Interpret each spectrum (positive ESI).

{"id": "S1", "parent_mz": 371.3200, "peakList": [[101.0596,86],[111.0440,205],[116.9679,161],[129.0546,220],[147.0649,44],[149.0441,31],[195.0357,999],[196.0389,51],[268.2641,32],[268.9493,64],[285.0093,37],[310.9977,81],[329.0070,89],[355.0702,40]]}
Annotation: Low-mass fragments fit 129.0546 C6H9O3+, 111.0440 C6H7O2+, 101.0596 C5H9O2+. RT 4.2 min.

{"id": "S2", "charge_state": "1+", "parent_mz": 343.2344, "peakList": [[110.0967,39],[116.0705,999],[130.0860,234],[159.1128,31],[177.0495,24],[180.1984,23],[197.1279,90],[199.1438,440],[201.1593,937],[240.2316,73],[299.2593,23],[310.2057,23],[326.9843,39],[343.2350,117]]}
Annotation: Low-mass fragments fit 116.0705 C5H10NO2+. Candidate ion formulas, none certain: C16H31N4O4+ (74% of fragment height). RT 4.6 min.

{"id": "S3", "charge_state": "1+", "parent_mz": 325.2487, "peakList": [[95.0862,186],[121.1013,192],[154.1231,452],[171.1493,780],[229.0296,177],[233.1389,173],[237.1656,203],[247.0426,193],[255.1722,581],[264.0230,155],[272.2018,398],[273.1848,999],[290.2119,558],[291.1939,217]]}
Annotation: Mass differences fit H2O + NH3 to 290.2119. Low-mass fragments fit 171.1493 C9H19N2O+, 154.1231 C9H16NO+, 121.1013 C9H13+, 95.0862 C7H11+. RT 4.9 min.

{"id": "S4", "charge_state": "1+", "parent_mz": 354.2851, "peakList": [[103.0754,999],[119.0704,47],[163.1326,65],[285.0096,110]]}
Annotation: Ion formula probably C17H40NO6+. Estimated probability 0.68. RT 5.0 min.
Ranked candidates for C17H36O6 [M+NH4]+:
CCCCOCCOCCOCOCCOCCOCCCC (50%)
none of these (50%)
Fragment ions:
163.1326 C8H19O3+
119.0704 C5H11O3+
103.0754 C5H11O2+

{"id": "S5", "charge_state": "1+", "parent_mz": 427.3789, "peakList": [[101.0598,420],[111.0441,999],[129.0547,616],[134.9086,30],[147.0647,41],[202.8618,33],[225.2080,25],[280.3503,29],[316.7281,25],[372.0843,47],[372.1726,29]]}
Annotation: Likely formula C26H50O4 ([M+H]+, ion C26H51O4+). Estimated probability 0.99. RT 5.1 min.
Ranked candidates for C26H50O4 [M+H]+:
bis(8-methylnonyl) hexanedioate, CC(C)CCCCCCCOC(=O)CCCCC(=O)OCCCCCCCC(C)C (21%)
didecyl hexanedioate, CCCCCCCCCCOC(=O)CCCCC(=O)OCCCCCCCCCC (8%)
bis(5-methyl-2-propan-2-ylhexyl) hexanedioate, CC(C)CCC(COC(=O)CCCCC(=O)OCC(CCC(C)C)C(C)C)C(C)C (3%)
none of these (68%)
Fragment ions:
147.0647 C6H11O4+
129.0547 C6H9O3+
111.0441 C6H7O2+
101.0598 C5H9O2+

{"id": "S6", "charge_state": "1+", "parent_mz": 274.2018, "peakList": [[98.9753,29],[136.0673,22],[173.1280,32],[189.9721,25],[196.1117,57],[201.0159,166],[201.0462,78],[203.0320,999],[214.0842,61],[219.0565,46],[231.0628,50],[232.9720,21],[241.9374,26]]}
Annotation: Ion formula probably C14H28NO4+. This scan alone may not settle the call. RT 5.1 min.

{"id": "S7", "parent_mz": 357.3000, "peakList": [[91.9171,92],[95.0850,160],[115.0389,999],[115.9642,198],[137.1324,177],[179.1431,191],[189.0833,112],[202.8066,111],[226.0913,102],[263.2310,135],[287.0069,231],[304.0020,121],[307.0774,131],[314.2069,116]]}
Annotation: Ion formula probably C21H41O4+. Estimated probability 0.76. RT 5.3 min.
Fragment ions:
179.1431 C12H19O+
137.1324 C10H17+
115.0389 C5H7O3+
95.0850 C7H11+

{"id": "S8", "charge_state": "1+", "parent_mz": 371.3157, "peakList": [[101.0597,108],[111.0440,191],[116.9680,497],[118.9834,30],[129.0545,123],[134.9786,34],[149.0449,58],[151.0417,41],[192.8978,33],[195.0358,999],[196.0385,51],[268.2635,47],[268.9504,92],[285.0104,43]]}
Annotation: The ion is C22H43O4+. Much of the strong signal is not assigned to this ion. RT 5.3 min.

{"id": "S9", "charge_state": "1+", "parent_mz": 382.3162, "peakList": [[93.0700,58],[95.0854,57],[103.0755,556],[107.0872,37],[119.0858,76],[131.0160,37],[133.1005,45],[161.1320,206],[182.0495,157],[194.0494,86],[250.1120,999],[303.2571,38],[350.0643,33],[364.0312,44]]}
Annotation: Low-mass fragments fit 161.1320 C12H17+, 119.0858 C9H11+, 103.0755 C5H11O2+, 95.0854 C7H11+, 93.0700 C7H9+. RT 5.4 min.

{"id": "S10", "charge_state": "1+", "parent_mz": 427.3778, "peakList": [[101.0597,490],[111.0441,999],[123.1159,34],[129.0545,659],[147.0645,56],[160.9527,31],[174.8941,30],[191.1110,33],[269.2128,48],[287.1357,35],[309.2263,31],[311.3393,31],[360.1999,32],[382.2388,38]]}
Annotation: Likely formula C26H50O4 ([M+H]+, ion C26H51O4+). Estimated probability 0.99. RT 6.2 min.
Ranked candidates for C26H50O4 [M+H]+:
bis(8-methylnonyl) hexanedioate, CC(C)CCCCCCCOC(=O)CCCCC(=O)OCCCCCCCC(C)C (21%)
didecyl hexanedioate, CCCCCCCCCCOC(=O)CCCCC(=O)OCCCCCCCCCC (8%)
bis(5-methyl-2-propan-2-ylhexyl) hexanedioate, CC(C)CCC(COC(=O)CCCCC(=O)OCC(CCC(C)C)C(C)C)C(C)C (3%)
none of these (68%)
Fragment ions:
147.0645 C6H11O4+
129.0545 C6H9O3+
111.0441 C6H7O2+
101.0597 C5H9O2+

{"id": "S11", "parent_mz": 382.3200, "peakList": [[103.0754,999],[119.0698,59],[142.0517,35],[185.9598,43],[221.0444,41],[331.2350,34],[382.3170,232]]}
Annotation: Low-mass fragments fit 119.0698 C5H11O3+, 103.0754 C5H11O2+. RT 6.5 min.

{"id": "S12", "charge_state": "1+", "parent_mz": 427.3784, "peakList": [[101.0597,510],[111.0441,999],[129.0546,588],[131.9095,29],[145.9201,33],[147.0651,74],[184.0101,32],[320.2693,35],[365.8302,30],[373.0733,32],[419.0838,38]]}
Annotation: Likely formula C26H50O4 ([M+H]+, ion C26H51O4+). Estimated probability 0.99. RT 7.2 min.
Ranked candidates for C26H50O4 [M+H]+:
bis(8-methylnonyl) hexanedioate, CC(C)CCCCCCCOC(=O)CCCCC(=O)OCCCCCCCC(C)C (21%)
didecyl hexanedioate, CCCCCCCCCCOC(=O)CCCCC(=O)OCCCCCCCCCC (8%)
bis(5-methyl-2-propan-2-ylhexyl) hexanedioate, CC(C)CCC(COC(=O)CCCCC(=O)OCC(CCC(C)C)C(C)C)C(C)C (3%)
none of these (68%)
Fragment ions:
147.0651 C6H11O4+
129.0546 C6H9O3+
111.0441 C6H7O2+
101.0597 C5H9O2+

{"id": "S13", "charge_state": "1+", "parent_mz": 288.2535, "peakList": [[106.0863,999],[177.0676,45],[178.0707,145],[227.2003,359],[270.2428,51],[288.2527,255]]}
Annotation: Likely Lauryl diethanolamide, CCCCCCCCCCCC(=O)N(CCO)CCO or a close isomer (C16H33NO3, [M+H]+). Estimated probability 0.83. RT 7.3 min.
Ranked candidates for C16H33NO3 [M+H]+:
Lauryl diethanolamide, CCCCCCCCCCCC(=O)N(CCO)CCO (43%)
none of these (57%)
Fragment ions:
288.2527 C16H34NO3+ (precursor)
270.2428 C16H32NO2+
227.2003 C14H27O2+
106.0863 C4H12NO2+

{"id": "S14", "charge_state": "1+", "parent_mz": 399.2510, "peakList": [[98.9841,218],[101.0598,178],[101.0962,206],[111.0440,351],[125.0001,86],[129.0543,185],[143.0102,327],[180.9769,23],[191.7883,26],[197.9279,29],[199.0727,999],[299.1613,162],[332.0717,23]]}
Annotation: Likely Tri(butoxyethyl)phosphate, CCCCOCCOP(=O)(OCCOCCCC)OCCOCCCC or a close isomer (C18H39O7P, [M+H]+). Class: Organic phosphoric acids and derivatives. Estimated probability 0.87. RT 7.6 min.
Ranked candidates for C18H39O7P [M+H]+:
Tri(butoxyethyl)phosphate, CCCCOCCOP(=O)(OCCOCCCC)OCCOCCCC (44%)
none of these (56%)
Fragment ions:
299.1613 C12H28O6P+
199.0727 C6H16O5P+
143.0102 C2H8O5P+
129.0543 C6H9O3+
125.0001 C2H6O4P+
111.0440 C6H7O2+
101.0962 C6H13O+
101.0598 C5H9O2+
98.9841 H4O4P+

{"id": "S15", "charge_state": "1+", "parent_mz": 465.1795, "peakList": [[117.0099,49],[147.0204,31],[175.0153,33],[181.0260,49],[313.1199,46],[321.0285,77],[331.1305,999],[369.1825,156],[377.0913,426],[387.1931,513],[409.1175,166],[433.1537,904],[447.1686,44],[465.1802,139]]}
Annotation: Mass differences fit CH4O to 433.1537, C4H8 to 409.1175. Candidate ion formulas, none certain: C20H35O8P2+ (100% of fragment height). The first would be C20H34O8P2 as [M+H]+. If C20H35O8P2+: assigned ions: 447.1686 C20H33O7P2+, 433.1537 C19H31O7P2+, 409.1175 C16H27O8P2+, 377.0913 C15H23O7P2+, 369.1825 C19H30O5P+, 321.0285 C11H15O7P2+, 313.1199 C15H22O5P+, 181.0260 C5H10O5P+. RT 8.0 min.

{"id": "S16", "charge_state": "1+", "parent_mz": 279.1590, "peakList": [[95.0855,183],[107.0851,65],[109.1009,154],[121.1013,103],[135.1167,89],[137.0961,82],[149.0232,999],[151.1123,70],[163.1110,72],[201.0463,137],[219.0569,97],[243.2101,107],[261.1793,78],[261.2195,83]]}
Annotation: Likely formula C16H22O4 ([M+H]+, ion C16H23O4+). This scan alone may not settle the call. Estimated probability 0.92. RT 8.0 min.
Ranked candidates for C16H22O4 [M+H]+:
Dibutyl phthalate, CCCCOC(=O)c1ccccc1C(=O)OCCCC (30%)
Diisobutyl phthalate, CC(C)COC(=O)c1ccccc1C(=O)OCC(C)C (6%)
none of these (64%)
Fragment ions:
163.1110 C11H15O+
151.1123 C10H15O+
149.0232 C8H5O3+
137.0961 C9H13O+
135.1167 C10H15+
121.1013 C9H13+
109.1009 C8H13+
107.0851 C8H11+
95.0855 C7H11+

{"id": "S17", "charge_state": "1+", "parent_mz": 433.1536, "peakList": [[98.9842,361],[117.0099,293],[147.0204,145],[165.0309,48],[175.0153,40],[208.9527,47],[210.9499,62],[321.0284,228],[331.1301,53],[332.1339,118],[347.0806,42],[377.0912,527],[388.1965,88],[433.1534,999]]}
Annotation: Ion formula probably C19H31O7P2+. Estimated probability 0.53. RT 8.1 min.
Ranked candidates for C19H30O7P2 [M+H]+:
CC(C)(C)c1ccc(OP2(=O)OCC3(COP(=O)(O)C3)CO2)c(C(C)(C)C)c1 (in silico) (13%)
none of these (87%)
Fragment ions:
433.1534 C19H31O7P2+ (precursor)
377.0912 C15H23O7P2+
347.0806 C14H21O6P2+
321.0284 C11H15O7P2+
175.0153 C6H8O4P+
165.0309 C5H10O4P+
147.0204 C5H8O3P+
98.9842 H4O4P+

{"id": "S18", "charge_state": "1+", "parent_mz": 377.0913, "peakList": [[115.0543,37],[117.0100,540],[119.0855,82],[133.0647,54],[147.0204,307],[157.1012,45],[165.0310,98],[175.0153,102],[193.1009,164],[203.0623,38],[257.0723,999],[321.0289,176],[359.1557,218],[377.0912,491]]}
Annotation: Mass differences fit C4H8 to 321.0289. Low-mass fragments fit 119.0855 C9H11+. RT 8.9 min.

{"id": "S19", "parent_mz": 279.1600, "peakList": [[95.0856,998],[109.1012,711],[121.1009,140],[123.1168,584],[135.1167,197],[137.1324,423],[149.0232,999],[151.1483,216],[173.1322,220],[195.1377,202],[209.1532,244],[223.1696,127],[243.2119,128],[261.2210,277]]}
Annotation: Likely formula C16H22O4 ([M+H]+, ion C16H23O4+). Estimated probability 0.95. RT 9.1 min.
Ranked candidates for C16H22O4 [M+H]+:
Dibutyl phthalate, CCCCOC(=O)c1ccccc1C(=O)OCCCC (30%)
Diisobutyl phthalate, CC(C)COC(=O)c1ccccc1C(=O)OCC(C)C (10%)
MEHP, CCCCC(CC)COC(=O)c1ccccc1C(=O)O (4%)
none of these (56%)
Fragment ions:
223.1696 C14H23O2+
209.1532 C13H21O2+
195.1377 C12H19O2+
173.1322 C13H17+
151.1483 C11H19+
149.0232 C8H5O3+
137.1324 C10H17+
135.1167 C10H15+
123.1168 C9H15+
121.1009 C9H13+
109.1012 C8H13+
95.0856 C7H11+

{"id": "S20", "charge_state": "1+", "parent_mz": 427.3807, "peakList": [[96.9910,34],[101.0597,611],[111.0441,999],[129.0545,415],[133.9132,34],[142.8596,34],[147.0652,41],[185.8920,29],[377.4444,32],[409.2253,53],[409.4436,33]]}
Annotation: Likely formula C26H50O4 ([M+H]+, ion C26H51O4+). Estimated probability 0.99. RT 9.4 min.
Ranked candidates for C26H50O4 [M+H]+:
bis(8-methylnonyl) hexanedioate, CC(C)CCCCCCCOC(=O)CCCCC(=O)OCCCCCCCC(C)C (21%)
didecyl hexanedioate, CCCCCCCCCCOC(=O)CCCCC(=O)OCCCCCCCCCC (8%)
bis(5-methyl-2-propan-2-ylhexyl) hexanedioate, CC(C)CCC(COC(=O)CCCCC(=O)OCC(CCC(C)C)C(C)C)C(C)C (3%)
none of these (68%)
Fragment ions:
147.0652 C6H11O4+
129.0545 C6H9O3+
111.0441 C6H7O2+
101.0597 C5H9O2+

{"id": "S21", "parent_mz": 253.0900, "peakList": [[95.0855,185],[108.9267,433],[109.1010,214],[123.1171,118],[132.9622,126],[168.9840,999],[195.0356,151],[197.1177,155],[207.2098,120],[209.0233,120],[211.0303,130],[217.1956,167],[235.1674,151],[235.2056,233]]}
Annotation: Low-mass fragments fit 123.1171 C9H15+, 109.1010 C8H13+, 95.0855 C7H11+. RT 9.4 min.

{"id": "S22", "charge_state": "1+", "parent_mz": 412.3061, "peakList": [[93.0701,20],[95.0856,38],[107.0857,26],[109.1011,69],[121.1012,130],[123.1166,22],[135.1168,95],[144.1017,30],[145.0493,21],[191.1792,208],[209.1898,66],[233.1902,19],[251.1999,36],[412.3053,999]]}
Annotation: A weak lead: CAR 16:2;O, C23H41NO5, [M+H]+. Estimated probability 0.52. RT 9.9 min.
Fragment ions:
412.3053 C23H42NO5+ (precursor)
251.1999 C16H27O2+
233.1902 C16H25O+
209.1898 C14H25O+
191.1792 C14H23+
145.0493 C6H9O4+
144.1017 C7H14NO2+
135.1168 C10H15+
123.1166 C9H15+
121.1012 C9H13+
109.1011 C8H13+
107.0857 C8H11+
95.0856 C7H11+
93.0701 C7H9+

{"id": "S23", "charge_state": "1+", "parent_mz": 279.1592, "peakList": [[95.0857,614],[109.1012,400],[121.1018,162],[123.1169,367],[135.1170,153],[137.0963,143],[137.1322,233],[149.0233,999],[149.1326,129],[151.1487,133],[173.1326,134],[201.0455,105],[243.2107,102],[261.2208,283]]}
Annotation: Likely formula C16H22O4 ([M+H]+, ion C16H23O4+). Estimated probability 0.96. RT 10.2 min.
Ranked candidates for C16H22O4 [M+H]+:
Dibutyl phthalate, CCCCOC(=O)c1ccccc1C(=O)OCCCC (30%)
Diisobutyl phthalate, CC(C)COC(=O)c1ccccc1C(=O)OCC(C)C (10%)
MEHP, CCCCC(CC)COC(=O)c1ccccc1C(=O)O (4%)
none of these (56%)
Fragment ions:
173.1326 C13H17+
151.1487 C11H19+
149.1326 C11H17+
149.0233 C8H5O3+
137.1322 C10H17+
137.0963 C9H13O+
135.1170 C10H15+
123.1169 C9H15+
121.1018 C9H13+
109.1012 C8H13+
95.0857 C7H11+

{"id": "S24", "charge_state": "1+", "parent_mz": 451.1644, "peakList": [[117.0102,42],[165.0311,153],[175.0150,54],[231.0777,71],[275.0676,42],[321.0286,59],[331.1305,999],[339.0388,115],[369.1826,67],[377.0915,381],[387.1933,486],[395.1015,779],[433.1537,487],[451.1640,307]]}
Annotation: Mass differences fit H2O to 433.1537, C4H8 to 395.1015. Candidate ion formulas, none certain: C19H33O8P2+ (100% of fragment height). The first would be C19H32O8P2 as [M+H]+. If C19H33O8P2+: main product ions: 433.1537 C19H31O7P2+, 395.1015 C15H25O8P2+, 377.0915 C15H23O7P2+, 369.1826 C19H30O5P+, 339.0388 C11H17O8P2+, 321.0286 C11H15O7P2+, 231.0777 C10H16O4P+, 175.0150 C6H8O4P+, 165.0311 C5H10O4P+. RT 10.3 min.

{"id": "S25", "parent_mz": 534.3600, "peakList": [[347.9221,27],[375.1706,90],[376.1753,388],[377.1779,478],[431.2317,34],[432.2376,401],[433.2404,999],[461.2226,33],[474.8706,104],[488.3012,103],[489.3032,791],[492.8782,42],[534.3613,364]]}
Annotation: Mass differences fit C2H7N to 489.3032. Candidate ion formulas, none certain: C31H52NO4S+ (40% of fragment height). RT 10.5 min.

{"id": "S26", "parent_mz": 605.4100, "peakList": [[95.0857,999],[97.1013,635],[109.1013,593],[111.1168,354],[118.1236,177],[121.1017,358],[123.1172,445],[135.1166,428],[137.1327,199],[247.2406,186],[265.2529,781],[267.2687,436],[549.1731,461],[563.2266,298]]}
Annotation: Low-mass fragments fit 137.1327 C10H17+, 135.1166 C10H15+, 123.1172 C9H15+, 121.1017 C9H13+, 111.1168 C8H15+, 109.1013 C8H13+, 97.1013 C7H13+, 95.0857 C7H11+. Candidate ion formulas, none certain: C41H53N2O2+ (68% of fragment height). RT 10.8 min.

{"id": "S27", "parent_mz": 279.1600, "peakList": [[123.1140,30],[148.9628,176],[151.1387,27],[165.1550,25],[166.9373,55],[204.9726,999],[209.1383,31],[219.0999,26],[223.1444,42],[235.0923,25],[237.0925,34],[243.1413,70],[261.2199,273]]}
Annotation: The ion is C16H23O4+. This scan alone may not settle the call. Much of the strong signal is not assigned to this ion. RT 11.3 min.

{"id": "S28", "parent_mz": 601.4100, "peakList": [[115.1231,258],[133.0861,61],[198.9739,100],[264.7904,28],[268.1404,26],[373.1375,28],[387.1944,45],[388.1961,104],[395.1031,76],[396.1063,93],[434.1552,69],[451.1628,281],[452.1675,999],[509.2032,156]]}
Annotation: Low-mass fragments fit 133.0861 C6H13O3+, 115.1231 C6H15N2+. RT 11.8 min.

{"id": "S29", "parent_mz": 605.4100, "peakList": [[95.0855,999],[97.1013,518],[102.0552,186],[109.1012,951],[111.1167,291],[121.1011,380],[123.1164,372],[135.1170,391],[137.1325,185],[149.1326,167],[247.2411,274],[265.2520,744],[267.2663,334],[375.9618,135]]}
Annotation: Low-mass fragments fit 149.1326 C11H17+, 137.1325 C10H17+, 135.1170 C10H15+, 123.1164 C9H15+, 121.1011 C9H13+, 111.1167 C8H15+, 109.1012 C8H13+, 102.0552 C4H8NO2+, 97.1013 C7H13+, 95.0855 C7H11+. RT 11.8 min.

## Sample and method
Source: Mus musculus
Mass spectrometer: LTQ Orbitrap Velos
Study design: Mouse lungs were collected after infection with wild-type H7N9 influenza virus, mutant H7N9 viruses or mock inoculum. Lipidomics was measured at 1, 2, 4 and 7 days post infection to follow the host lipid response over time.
Run details: time: 7 days; method: lipidomics LC-MS/MS positive mode, LTQ Orbitrap Velos; material: lung
Project: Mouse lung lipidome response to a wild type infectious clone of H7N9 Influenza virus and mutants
